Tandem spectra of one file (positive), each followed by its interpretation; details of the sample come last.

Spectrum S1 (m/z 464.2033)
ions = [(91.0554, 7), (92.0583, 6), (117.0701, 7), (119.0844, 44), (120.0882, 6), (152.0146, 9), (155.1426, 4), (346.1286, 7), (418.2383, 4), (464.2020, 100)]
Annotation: Small ions: 155.1426 C10H19O+, 119.0844 C9H11+, 117.0701 C9H9+. No confident formula. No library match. Observed at 531 s.

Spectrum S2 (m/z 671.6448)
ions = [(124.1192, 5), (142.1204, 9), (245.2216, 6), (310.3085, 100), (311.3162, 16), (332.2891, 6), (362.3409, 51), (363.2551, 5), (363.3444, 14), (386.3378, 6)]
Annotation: Candidate ion formulas, none certain: C44H83N2O2+, score 0.69. Under C44H83N2O2+: peaks explained: 362.3409 C24H44NO+, 310.3085 C20H40NO+, 245.2216 C13H29N2O2+. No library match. Observed at 534 s.

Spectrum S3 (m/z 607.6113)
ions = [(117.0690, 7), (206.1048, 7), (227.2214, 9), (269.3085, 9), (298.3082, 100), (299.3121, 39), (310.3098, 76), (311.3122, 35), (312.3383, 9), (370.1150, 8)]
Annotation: Small ions: 117.0690 C9H9+. No confident formula. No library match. Observed at 536 s.

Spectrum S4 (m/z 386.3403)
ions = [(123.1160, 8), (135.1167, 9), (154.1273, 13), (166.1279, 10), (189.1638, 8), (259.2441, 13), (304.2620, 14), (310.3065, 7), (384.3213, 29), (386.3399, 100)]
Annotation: Tentative composition C26H44NO+. A better scan would help confirm this. Observed at 537 s.

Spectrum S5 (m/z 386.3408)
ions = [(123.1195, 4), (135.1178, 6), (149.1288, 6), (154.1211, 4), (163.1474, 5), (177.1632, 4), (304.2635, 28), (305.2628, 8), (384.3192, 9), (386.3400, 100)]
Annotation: Tentative composition C26H44NO+. Observed at 542 s.

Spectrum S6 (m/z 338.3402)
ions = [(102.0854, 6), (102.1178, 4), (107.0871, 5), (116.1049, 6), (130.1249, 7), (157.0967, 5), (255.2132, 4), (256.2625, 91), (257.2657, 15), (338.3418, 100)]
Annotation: Candidate ion formulas, none certain: C22H44NO+, score 0.12. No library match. Observed at 548 s.

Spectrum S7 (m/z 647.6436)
ions = [(117.0737, 4), (149.0950, 3), (247.2152, 3), (256.2613, 21, "C16H34NO+"), (257.2641, 6), (310.3090, 100, "C20H40NO+"), (311.3117, 24), (338.3393, 49, "C22H44NO+"), (339.3419, 19), (645.4766, 8)]
Annotation: Tentative composition C42H83N2O2+. Observed at 553 s.

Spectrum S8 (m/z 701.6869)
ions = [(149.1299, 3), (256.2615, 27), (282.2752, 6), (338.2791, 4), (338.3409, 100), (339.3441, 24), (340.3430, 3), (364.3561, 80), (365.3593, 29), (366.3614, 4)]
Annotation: Candidate ion formulas, none certain: C46H89N2O2+, score 0.13. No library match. Observed at 560 s.

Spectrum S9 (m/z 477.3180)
ions = [(125.0586, 15, "C7H9O2+"), (126.0646, 7), (133.0651, 10, "C9H9O+"), (153.0519, 15, "C6H10NaO3+"), (171.0624, 9, "C6H12NaO4+"), (172.0647, 11), (173.1411, 9), (305.1729, 7, "C16H26NaO4+"), (364.3654, 8), (477.3176, 100, "precursor")]
Annotation: C26H46NaO6+; most likely C26H46O6 as [M+Na]+. No structure assigned. A better scan would help confirm this. Observed at 561 s.

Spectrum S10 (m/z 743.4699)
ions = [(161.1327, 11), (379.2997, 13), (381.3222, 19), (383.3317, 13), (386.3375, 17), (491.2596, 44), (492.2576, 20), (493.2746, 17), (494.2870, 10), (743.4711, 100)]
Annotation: Small ions: 161.1327 C12H17+. No confident formula. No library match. Observed at 562 s.

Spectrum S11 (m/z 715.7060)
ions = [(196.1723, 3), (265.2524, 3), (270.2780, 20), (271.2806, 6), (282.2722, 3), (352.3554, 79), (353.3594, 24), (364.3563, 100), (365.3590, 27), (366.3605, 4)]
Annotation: Candidate ion formulas, none certain: C47H91N2O2+, score 0.73. Under C47H91N2O2+: peaks explained: 364.3563 C24H46NO+, 352.3554 C23H46NO+, 270.2780 C17H36NO+. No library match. Observed at 570 s.

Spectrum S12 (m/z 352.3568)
ions = [(102.0914, 4, "C5H12NO+"), (116.1031, 2), (161.0983, 2), (186.1835, 2), (199.9617, 1), (270.2783, 50, "C17H36NO+ (C6H10 lost)"), (271.2794, 14), (312.3251, 3, "C20H42NO+ (C3H4 lost)"), (350.3388, 1), (352.3563, 100, "precursor")]
Annotation: C23H46NO+; most likely C23H45NO as [M+H]+. No structure assigned. Observed at 571 s.
Possible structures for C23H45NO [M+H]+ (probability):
0.17 N-cyclohexylheptadecanamide, CCCCCCCCCCCCCCCCC(=O)NC1CCCCC1
0.04 CCCCCCCCCCCCCCCC(=O)N(C)C1CCCCC1 (in silico)
0.79 none of these

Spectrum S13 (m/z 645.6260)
ions = [(256.2650, 5), (312.3246, 45, "C20H42NO+"), (334.3062, 100, "C20H41NNaO+"), (335.3097, 29), (336.3169, 5), (338.3416, 13, "C22H44NO+"), (643.4492, 2)]
Annotation: Tentative composition C40H82N2NaO2+. Class: Fatty Acyls. Observed at 572 s.

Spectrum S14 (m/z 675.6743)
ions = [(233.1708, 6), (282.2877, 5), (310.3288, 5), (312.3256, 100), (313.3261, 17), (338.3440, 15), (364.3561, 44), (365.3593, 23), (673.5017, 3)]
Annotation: Candidate ion formulas, none certain: C44H87N2O2+, score 0.24. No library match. Observed at 584 s.

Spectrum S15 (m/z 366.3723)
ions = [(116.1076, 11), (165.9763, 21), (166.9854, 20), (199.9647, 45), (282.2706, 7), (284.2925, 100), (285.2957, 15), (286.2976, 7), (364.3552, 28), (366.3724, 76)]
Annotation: Tentative composition C24H48NO+. This spectrum alone may not be enough to confirm it. Observed at 596 s.

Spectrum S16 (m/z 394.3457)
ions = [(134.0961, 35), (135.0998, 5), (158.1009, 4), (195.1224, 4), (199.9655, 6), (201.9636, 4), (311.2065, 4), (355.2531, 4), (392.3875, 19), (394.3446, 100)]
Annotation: Likely DODPA, CC(C)(C)CC(C)(C)c1ccc(Nc2ccc(C(C)(C)CC(C)(C)C)cc2)cc1 (C28H43N, [M+H]+). Observed at 621 s.

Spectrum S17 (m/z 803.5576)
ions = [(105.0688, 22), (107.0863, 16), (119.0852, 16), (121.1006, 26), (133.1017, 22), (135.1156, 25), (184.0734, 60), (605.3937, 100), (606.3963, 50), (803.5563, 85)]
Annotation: Small ions: 135.1156 C10H15+, 121.1006 C9H13+, 119.0852 C9H11+, 105.0688 C8H9+. No confident formula. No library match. Observed at 624 s.

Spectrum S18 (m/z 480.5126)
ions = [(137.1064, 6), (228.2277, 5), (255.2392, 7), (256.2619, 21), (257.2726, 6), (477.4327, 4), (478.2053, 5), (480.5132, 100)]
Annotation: Tentative composition C32H66NO+. Observed at 634 s.

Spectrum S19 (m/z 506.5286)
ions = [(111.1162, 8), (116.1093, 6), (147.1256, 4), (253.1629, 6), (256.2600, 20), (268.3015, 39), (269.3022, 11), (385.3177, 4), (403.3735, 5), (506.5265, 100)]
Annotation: Ion formula C34H68NO+; adduct and structure open. A better scan would help confirm this. Observed at 635 s.

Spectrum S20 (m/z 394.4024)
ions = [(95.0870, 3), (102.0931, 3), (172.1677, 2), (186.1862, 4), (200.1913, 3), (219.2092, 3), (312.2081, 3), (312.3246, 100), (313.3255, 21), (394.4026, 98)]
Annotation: Candidate ion formulas, none certain: C26H52NO+, score 0.33. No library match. Observed at 640 s.

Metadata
Sample origin: Alcyonacea (coral)
Instrument: maXis 4G
Preparation in this study: Extracts analysed on a maXis 4G Q-TOF mass spectrometer.
Sample metadata: method: maXis 4G, LC-MS/MS; material: coral extract
Project: SIO coral
MassIVE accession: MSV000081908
